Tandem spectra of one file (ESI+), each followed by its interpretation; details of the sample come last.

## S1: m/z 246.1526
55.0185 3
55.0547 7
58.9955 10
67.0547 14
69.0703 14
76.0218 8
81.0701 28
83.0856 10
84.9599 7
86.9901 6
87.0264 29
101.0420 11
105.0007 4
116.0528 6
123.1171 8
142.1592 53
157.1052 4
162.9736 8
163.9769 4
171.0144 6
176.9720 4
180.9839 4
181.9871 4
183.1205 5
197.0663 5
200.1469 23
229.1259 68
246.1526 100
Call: Tentatively 2-octyl-1,3-thiazolidine-4-carboxylic acid, CCCCCCCCC1NC(C(=O)O)CS1 (C12H23NO2S, [M+H]+). Likely class: Carboxylic acids and derivatives. Estimated probability 0.70. It comes off at 7.9 min.
Possible structures for C12H23NO2S [M+H]+ (probability): 2-octyl-1,3-thiazolidine-4-carboxylic acid, CCCCCCCCC1NC(C(=O)O)CS1: 0.70; other: 0.30
Peaks: 55.0185 C3H3O+; 55.0547 C4H7+; 58.9955 C2H3S+; 67.0547 C5H7+; 69.0703 C5H9+; 76.0218 C2H6NS+; 81.0701 C6H9+; 83.0856 C6H11+; 86.9901 C3H3OS+; 87.0264 C4H7S+; 101.0420 C5H9S+; 105.0007 C3H5O2S+; 116.0528 C5H10NS+; 123.1171 C9H15+; 142.1592 C9H20N+; 157.1052 C9H17S+ (C3H7NO2 lost); 183.1205 C11H19S+ (CH5NO2 lost); 200.1469 C11H22NS+ (CH2O2 lost); 229.1259 C12H21O2S+ (NH3 lost); 246.1526 precursor

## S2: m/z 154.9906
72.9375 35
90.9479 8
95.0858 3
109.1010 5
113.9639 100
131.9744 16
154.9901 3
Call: Reads as inorganic or metal-containing ion. Estimated probability 0.80. It comes off at 8.0 min.

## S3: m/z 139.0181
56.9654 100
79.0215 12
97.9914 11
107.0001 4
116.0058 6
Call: Probably not a sample metabolite as such: calcium adduct ion, CaC4H7N2O+. Estimated probability 0.92. It comes off at 8.2 min.

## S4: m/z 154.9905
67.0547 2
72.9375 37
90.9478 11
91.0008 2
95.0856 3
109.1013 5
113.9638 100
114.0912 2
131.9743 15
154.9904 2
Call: Reads as inorganic or metal-containing ion. Estimated probability 0.80. It comes off at 8.7 min.

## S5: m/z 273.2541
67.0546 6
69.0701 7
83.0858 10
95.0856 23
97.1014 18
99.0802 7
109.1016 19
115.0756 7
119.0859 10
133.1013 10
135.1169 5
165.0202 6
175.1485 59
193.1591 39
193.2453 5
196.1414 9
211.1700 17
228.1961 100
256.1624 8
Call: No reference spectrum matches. Candidate ion formulas, none certain: C15H33N2O2+ (61% of fragment height). Precursor loses C2H7N to 228.1961. It comes off at 8.8 min.

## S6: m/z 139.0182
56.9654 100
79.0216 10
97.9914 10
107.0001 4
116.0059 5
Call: Probably not a sample metabolite as such: calcium adduct ion, CaC4H7N2O+. Estimated probability 0.92. It comes off at 9.1 min.

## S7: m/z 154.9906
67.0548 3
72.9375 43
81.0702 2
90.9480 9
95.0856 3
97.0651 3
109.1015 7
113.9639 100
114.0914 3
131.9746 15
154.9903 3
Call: Reads as inorganic or metal-containing ion. Estimated probability 0.80. It comes off at 9.3 min.

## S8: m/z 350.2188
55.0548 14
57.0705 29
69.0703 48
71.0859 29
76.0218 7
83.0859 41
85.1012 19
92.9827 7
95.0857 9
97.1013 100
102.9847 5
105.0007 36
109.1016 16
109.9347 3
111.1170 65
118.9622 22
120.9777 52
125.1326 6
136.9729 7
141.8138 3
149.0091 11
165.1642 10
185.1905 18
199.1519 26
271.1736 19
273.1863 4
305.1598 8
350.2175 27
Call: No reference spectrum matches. Candidate ion formulas, none certain: C17H36NO2S2+ (88% of fragment height). It comes off at 10.2 min.

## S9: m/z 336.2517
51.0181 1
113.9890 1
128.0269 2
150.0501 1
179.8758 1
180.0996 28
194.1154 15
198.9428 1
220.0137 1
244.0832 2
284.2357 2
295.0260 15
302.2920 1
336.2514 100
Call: Composition C18H35NNaO3+; not identified further. This scan alone may not settle the call. Estimated probability 0.90. It comes off at 10.3 min.
Possible structures for C18H35NO3 [M+Na]+ (probability): 9-(nonanoylamino)nonanoic Acid, CCCCCCCCC(=O)NCCCCCCCCC(=O)O: 0.05; N-palmitoylglycine, CCCCCCCCCCCCCCCC(=O)NCC(=O)O: 0.03; GABA-C14:0, CCCCCCCCCCCCCC(=O)NCCCC(=O)O: 0.03; other: 0.89
Peaks: 180.0996 C8H15NNaO2+; 194.1154 C9H17NNaO2+; 336.2514 precursor

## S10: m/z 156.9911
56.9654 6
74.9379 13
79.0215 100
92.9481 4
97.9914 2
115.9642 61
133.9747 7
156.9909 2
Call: Reads as inorganic or metal-containing ion. Estimated probability 0.80. It comes off at 10.4 min.

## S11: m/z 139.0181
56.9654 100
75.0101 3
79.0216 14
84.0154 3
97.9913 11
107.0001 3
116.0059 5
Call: Probably not a sample metabolite as such: calcium adduct ion, CaC4H7N2O+. Estimated probability 0.92. It comes off at 10.4 min.

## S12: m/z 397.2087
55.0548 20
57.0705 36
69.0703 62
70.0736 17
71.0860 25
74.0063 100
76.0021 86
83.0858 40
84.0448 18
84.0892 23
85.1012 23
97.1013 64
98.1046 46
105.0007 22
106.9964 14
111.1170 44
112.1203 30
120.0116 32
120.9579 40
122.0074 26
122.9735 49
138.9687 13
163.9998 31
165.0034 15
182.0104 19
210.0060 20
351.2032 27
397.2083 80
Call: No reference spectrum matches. No confident formula. Precursor loses CH2O2 to 351.2032. It comes off at 10.7 min.

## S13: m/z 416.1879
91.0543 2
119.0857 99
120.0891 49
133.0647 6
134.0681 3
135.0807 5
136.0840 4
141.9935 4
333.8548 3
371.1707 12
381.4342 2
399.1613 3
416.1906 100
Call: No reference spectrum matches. No confident formula. It comes off at 10.7 min.

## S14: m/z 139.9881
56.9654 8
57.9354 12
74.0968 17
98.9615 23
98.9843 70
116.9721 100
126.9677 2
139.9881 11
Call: Reads as inorganic or metal-containing ion. Estimated probability 0.80. It comes off at 10.7 min.

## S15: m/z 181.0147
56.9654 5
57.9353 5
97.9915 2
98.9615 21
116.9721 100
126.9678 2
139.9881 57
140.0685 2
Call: Reads as inorganic or metal-containing ion. Estimated probability 0.80. It comes off at 10.8 min.

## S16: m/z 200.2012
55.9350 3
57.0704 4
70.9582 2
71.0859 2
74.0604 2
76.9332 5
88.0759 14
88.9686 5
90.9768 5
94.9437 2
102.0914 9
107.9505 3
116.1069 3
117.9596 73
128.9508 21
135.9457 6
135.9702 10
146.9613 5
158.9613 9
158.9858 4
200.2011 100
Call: Composition C12H26NO+; not identified further. It comes off at 10.8 min.

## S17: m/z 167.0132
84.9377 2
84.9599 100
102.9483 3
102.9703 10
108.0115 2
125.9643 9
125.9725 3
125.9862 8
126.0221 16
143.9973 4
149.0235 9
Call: Reads as inorganic or metal-containing ion. Estimated probability 0.80. It comes off at 10.9 min.

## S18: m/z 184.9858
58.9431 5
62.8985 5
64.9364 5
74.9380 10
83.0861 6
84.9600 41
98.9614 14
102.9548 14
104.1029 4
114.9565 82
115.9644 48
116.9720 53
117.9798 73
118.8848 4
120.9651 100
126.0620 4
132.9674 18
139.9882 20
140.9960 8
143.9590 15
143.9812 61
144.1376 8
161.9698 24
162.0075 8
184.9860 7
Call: Reads as inorganic or metal-containing ion. Estimated probability 0.80. It comes off at 11.0 min.

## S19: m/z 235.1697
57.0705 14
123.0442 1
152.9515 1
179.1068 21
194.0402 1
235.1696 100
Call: Likely 3,5-Ditert-butyl-4-hydroxybenzaldehyde, CC(C)(C)c1cc(C=O)cc(C(C)(C)C)c1O (C15H22O2, [M+H]+). Estimated probability 0.88. It comes off at 11.1 min.
Possible structures for C15H22O2 [M+H]+ (probability): 3,5-Ditert-butyl-4-hydroxybenzaldehyde, CC(C)(C)c1cc(C=O)cc(C(C)(C)C)c1O: 0.88; 3,5-Di-tert-butylsalicylaldehyde, CC(C)(C)c1cc(C=O)c(O)c(C(C)(C)C)c1: 0.06; other: 0.06
Peaks: 57.0705 C4H9+; 179.1068 C11H15O2+ (C4H8 lost); 235.1696 precursor

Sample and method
Source: Mus musculus
Acquired on: Q Exactive
Preparation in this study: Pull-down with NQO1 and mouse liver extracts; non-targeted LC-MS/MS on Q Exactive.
Material: liver extract
Dataset: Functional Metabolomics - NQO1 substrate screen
